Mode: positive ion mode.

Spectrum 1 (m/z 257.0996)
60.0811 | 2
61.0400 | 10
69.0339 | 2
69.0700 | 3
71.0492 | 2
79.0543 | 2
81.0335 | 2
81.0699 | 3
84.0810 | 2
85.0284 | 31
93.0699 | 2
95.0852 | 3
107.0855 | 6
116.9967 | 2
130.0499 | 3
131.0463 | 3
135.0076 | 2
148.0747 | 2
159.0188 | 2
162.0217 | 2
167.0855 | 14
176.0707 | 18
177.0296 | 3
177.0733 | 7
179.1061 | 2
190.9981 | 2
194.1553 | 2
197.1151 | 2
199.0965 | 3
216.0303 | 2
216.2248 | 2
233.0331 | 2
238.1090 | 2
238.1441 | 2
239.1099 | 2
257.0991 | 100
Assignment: Best ion formula, uncertain: C10H18NaO6+. Another ion of the same compound would help confirm this. Observed at 2.0 min.

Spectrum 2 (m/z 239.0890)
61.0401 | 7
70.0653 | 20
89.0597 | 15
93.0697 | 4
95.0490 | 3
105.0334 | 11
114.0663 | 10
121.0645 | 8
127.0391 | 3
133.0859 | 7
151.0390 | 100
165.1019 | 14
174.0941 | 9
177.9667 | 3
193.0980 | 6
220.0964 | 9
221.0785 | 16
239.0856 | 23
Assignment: Mass differences fit H2O to 221.0785. Fragments with one fitting formula: 133.0859 C6H13O3+, 89.0597 C4H9O2+, 70.0653 C4H8N+. Candidate ion formulas, none certain: C6H16N4O4P+ (74% of fragment height). Observed at 2.0 min.

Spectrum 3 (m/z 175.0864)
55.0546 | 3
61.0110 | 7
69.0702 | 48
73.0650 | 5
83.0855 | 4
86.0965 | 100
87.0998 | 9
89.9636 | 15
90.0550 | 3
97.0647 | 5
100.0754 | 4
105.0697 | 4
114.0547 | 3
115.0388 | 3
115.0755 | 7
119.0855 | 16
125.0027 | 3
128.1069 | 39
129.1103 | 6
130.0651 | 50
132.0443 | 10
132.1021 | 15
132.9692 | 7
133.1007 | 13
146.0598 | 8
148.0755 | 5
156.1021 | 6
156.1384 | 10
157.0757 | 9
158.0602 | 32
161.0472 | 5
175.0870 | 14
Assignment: Ion formula C10H11N2O+; adduct and structure open. Observed at 2.0 min.

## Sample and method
Species: Homo sapiens
Mass spectrometer: Q Exactive
Preparation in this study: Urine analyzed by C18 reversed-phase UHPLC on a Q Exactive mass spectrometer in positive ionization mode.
Sample metadata: method: C18 RP-UHPLC positive mode, Q Exactive; material: urine; clinical group: type 1 diabetes
Project: SEED Grants - - Urine
Tags: GNPS, Urine, SEED Grants, Metabolomics
